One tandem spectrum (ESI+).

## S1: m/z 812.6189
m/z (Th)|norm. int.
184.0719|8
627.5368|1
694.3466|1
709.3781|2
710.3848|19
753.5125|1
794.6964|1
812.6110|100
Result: Tentative composition C46H87NO8P+. Eluted at 544 s.

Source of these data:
Source: Mus musculus
Study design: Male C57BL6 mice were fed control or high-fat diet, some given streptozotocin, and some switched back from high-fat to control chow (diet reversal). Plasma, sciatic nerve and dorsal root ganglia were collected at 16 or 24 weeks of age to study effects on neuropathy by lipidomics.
Treatment: control diet
Strain: C57BL/6
Time: 16 weeks of age
Material: plasma
Data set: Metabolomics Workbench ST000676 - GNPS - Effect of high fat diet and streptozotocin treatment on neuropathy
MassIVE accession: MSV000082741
